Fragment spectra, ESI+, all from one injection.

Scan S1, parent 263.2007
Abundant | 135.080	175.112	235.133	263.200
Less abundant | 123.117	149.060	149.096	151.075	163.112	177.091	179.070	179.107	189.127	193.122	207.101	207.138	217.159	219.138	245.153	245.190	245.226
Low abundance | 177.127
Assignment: Ion formula probably C17H27O2+. Estimated probability 0.89. RT 11.7 min.
Fragment ions: 123.117 C9H15+ (C8H12O2 lost) | 135.080 C9H11O+ (C8H16O lost) | 149.060 C9H9O2+ (C8H18 lost) | 149.096 C10H13O+ (C7H14O lost) | 151.075 C9H11O2+ (C8H16 lost) | 163.112 C11H15O+ (C6H12O lost) | 175.112 C12H15O+ (C5H12O lost) | 177.091 C11H13O2+ (C6H14 lost) | 177.127 C12H17O+ (C5H10O lost) | 179.107 C11H15O2+ (C6H12 lost) | 189.127 C13H17O+ (C4H10O lost) | 193.122 C12H17O2+ (C5H10 lost) | 207.138 C13H19O2+ (C4H8 lost) | 217.159 C15H21O+ (C2H6O lost) | 219.138 C14H19O2+ (C3H8 lost) | 245.190 C17H25O+ (H2O lost) | 263.200 C17H27O2+ precursor

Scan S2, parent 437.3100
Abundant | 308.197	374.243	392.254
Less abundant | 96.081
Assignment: Ion formula probably C23H41N4O4+. Estimated probability 0.54. RT 11.6 min.
Fragment ions: 96.081 C6H10N+ | 308.197 C16H26N3O3+ (C7H15NO lost) | 374.243 C21H32N3O3+ (C2H9NO lost) | 392.254 C21H34N3O4+ (C2H7N lost)

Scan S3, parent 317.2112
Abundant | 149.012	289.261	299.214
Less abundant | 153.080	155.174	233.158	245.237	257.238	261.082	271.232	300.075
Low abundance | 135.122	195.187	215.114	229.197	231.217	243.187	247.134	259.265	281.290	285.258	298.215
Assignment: The ion is C20H29O3+. This scan alone may not settle the call. Much of the strong signal is not assigned to this ion. RT 11.7 min.

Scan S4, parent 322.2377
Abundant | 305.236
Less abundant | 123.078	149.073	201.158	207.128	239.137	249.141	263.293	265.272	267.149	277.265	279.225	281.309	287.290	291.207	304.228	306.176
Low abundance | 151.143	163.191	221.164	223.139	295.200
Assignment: Ion formula probably C19H32NO3+. Estimated probability 0.86. RT 12.2 min.
Fragment ions: 304.228 C19H30NO2+ (H2O lost) | 305.236 C19H31NO2+•

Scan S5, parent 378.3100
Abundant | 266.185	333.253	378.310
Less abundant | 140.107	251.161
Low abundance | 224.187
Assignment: Neutral losses: C2H7N to 333.253. Candidate ion formulas, none certain: C22H40N3O2+ (89% of fragment height). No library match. RT 11.8 min.

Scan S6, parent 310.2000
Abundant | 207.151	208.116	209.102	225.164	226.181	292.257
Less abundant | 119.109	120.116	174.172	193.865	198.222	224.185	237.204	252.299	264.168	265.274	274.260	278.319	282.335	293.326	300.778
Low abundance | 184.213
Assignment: Ion formula probably C17H28NO4+. This scan alone may not settle the call. RT 11.3 min.

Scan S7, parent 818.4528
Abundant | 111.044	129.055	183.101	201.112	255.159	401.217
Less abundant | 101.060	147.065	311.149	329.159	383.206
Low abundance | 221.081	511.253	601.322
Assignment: [M+NH4]+ of C40H64O16; best candidate, uncertain: O=C1CCCCC(=O)OCCCCOC(=O)CCCCC(=O)OCCCCOC(=O)CCCCC(=O)OCCCCOC(=O)CCCCC(=O)OCCCCO1. Estimated probability 0.61. RT 11.4 min.
Fragment ions: 101.060 C5H9O2+ | 111.044 C6H7O2+ | 129.055 C6H9O3+ | 147.065 C6H11O4+ | 183.101 C10H15O3+ | 201.112 C10H17O4+ | 255.159 C14H23O4+ | 311.149 C16H23O6+ | 329.159 C16H25O7+ | 383.206 C20H31O7+ | 401.217 C20H33O8+
Possible structures for C40H64O16 [M+NH4]+ (probability): 61% O=C1CCCCC(=O)OCCCCOC(=O)CCCCC(=O)OCCCCOC(=O)CCCCC(=O)OCCCCOC(=O)CCCCC(=O)OCCCCO1 | 39% none of these

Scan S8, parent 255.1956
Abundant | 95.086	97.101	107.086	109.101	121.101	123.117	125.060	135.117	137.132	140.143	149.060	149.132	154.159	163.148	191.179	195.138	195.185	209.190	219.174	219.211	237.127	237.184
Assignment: Likely formula C15H26O3 ([M+H]+, ion C15H27O3+). Estimated probability 0.89. RT 12.0 min.
Fragment ions: 95.086 C7H11+ (C8H16O3 lost) | 97.101 C7H13+ (C8H14O3 lost) | 107.086 C8H11+ (C7H16O3 lost) | 109.101 C8H13+ (C7H14O3 lost) | 121.101 C9H13+ (C6H14O3 lost) | 123.117 C9H15+ (C6H12O3 lost) | 125.060 C7H9O2+ (C8H18O lost) | 135.117 C10H15+ (C5H12O3 lost) | 137.132 C10H17+ (C5H10O3 lost) | 149.132 C11H17+ (C4H10O3 lost) | 163.148 C12H19+ (C3H8O3 lost) | 191.179 C14H23+ (CH2O2 + H2O lost) | 195.138 C12H19O2+ (C3H8O lost) | 209.190 C14H25O+ (CH2O2 lost) | 219.174 C15H23O+ (2 H2O lost) | 237.184 C15H25O2+ (H2O lost)

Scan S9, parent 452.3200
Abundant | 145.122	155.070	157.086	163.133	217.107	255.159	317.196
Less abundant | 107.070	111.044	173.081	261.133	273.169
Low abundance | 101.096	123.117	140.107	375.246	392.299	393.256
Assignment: Likely Bis[2-(2-butoxyethoxy)ethyl] hexandioate, CCCCOCCOCCOC(=O)CCCCC(=O)OCCOCCOCCCC (C22H42O8, [M+NH4]+). Estimated probability 0.72. RT 11.5 min.
Fragment ions: 101.096 C6H13O+ (*CCOCCCC) | 107.070 C4H11O3+ | 111.044 C6H7O2+ | 145.122 C8H17O2+ (*CCOCCOCCCC) | 155.070 C8H11O3+ | 157.086 C8H13O3+ | 163.133 C8H19O3+ (*OCCOCCOCCCC) | 173.081 C8H13O4+ | 217.107 C10H17O5+
Possible structures for C22H42O8 [M+NH4]+ (probability): 72% Bis[2-(2-butoxyethoxy)ethyl] hexandioate, CCCCOCCOCCOC(=O)CCCCC(=O)OCCOCCOCCCC | 7% bis[2-[2-(2-methylpropoxy)ethoxy]ethyl] hexanedioate, CC(C)COCCOCCOC(=O)CCCCC(=O)OCCOCCOCC(C)C | 3% bis[2-(2-butoxyethoxy)ethyl] 3-methylpentanedioate, CCCCOCCOCCOC(=O)CC(C)CC(=O)OCCOCCOCCCC | 18% none of these

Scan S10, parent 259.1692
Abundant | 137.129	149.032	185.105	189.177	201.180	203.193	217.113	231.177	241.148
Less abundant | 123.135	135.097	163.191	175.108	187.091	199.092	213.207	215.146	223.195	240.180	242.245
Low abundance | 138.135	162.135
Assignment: Ion formula probably C17H23O2+. Another ion of the same compound would help confirm this. Much of the strong signal is not assigned to this ion. RT 12.1 min.

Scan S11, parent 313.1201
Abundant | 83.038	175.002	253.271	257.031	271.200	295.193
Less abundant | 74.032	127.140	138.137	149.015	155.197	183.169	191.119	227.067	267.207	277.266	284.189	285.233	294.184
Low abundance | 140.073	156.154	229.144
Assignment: Ion formula probably C17H22KO3+. Another ion of the same compound would help confirm this. Much of the strong signal is not assigned to this ion. RT 11.6 min.

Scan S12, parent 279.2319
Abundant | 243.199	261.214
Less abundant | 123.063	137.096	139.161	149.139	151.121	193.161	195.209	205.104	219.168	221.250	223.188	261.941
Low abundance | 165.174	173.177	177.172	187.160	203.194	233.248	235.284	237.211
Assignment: The ion is C18H31O2+. This scan alone may not settle the call. Much of the strong signal is not assigned to this ion. RT 11.4 min.

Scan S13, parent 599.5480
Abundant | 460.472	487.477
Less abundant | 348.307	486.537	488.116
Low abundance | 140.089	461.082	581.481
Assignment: The ion is C35H67N8+. This scan alone may not settle the call. RT 11.6 min.

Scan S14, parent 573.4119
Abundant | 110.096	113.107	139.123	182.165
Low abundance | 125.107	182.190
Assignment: Low-mass fragments fit 139.123 C8H15N2+, 113.107 C6H13N2+, 110.096 C7H12N+. Formula: undetermined. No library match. RT 11.3 min.

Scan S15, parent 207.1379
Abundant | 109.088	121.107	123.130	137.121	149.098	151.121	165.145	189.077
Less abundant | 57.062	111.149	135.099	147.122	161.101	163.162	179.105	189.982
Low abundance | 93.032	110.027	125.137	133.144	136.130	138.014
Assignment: Ion formula probably C13H19O2+. This scan alone may not settle the call. Much of the strong signal is not assigned to this ion. RT 11.9 min.

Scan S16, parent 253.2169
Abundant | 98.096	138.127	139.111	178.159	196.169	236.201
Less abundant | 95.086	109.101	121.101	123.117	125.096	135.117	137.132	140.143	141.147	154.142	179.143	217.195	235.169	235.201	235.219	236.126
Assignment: Ion formula probably C16H29O2+. The call may need more than this one scan. RT 11.5 min.

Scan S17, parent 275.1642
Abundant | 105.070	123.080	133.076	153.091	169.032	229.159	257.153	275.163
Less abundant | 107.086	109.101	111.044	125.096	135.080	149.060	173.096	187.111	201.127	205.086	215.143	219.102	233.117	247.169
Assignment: Likely formula C17H22O3 ([M+H]+, ion C17H23O3+). Estimated probability 0.82. RT 11.7 min.
Fragment ions: 105.070 C8H9+ (C9H14O3 lost) | 107.086 C8H11+ (C9H12O3 lost) | 109.101 C8H13+ (C9H10O3 lost) | 111.044 C6H7O2+ (C11H16O lost) | 123.080 C8H11O+ (C9H12O2 lost) | 125.096 C8H13O+ (C9H10O2 lost) | 149.060 C9H9O2+ (C8H14O lost) | 153.091 C9H13O2+ (C8H10O lost) | 173.096 C12H13O+ (C5H10O2 lost) | 187.111 C13H15O+ (C4H8O2 lost) | 201.127 C14H17O+ (C3H6O2 lost) | 205.086 C12H13O3+ (C5H10 lost) | 215.143 C15H19O+ (C2H4O2 lost) | 219.102 C13H15O3+ (C4H8 lost) | 229.159 C16H21O+ (CH2O2 lost) | 233.117 C14H17O3+ (C3H6 lost) | 247.169 C16H23O2+ (CO lost) | 257.153 C17H21O2+ (H2O lost) | 275.163 C17H23O3+ precursor

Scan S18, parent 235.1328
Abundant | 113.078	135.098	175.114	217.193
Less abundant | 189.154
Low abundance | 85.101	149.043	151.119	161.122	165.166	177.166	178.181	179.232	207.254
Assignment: The ion is C14H19O3+. This scan alone may not settle the call. Much of the strong signal is not assigned to this ion. RT 11.8 min.

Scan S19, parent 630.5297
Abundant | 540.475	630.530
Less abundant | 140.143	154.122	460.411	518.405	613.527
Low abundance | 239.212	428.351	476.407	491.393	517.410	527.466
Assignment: Reads as inorganic or metal-containing ion. This scan alone may not settle the call. Estimated probability 0.78. RT 12.1 min.

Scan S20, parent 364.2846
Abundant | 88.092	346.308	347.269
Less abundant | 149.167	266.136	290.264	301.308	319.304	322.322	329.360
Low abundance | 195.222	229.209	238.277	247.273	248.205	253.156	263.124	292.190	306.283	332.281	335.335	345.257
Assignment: Ion formula probably C22H38NO3+. This scan alone may not settle the call. Much of the strong signal is not assigned to this ion. RT 12.2 min.

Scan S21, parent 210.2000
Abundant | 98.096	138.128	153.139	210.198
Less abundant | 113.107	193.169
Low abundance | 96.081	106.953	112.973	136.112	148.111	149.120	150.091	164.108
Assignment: Formula: undetermined. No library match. RT 11.4 min.

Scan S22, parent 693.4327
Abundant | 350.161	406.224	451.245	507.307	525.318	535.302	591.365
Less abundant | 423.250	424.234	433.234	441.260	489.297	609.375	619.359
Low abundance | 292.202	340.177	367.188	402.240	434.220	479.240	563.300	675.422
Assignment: Ion formula probably C40H62NaO8+. Estimated probability 0.51. RT 11.5 min.
Fragment ions: 367.188 C21H28NaO4+ | 423.250 C25H36NaO4+ | 433.234 C26H34NaO4+ | 441.260 C25H38NaO5+ | 479.240 C27H36NaO6+ | 489.297 C30H42NaO4+ | 535.302 C31H44NaO6+ (C9H18O2 lost) | 619.359 C36H52NaO7+ (C4H10O lost)

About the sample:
Organism: Homo sapiens
Mass spectrometer: LTQ Orbitrap Velos
Treatment: mock infection
Method: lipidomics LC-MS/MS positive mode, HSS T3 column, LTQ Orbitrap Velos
Time: 36 h
Material: primary human airway epithelial cells
Study: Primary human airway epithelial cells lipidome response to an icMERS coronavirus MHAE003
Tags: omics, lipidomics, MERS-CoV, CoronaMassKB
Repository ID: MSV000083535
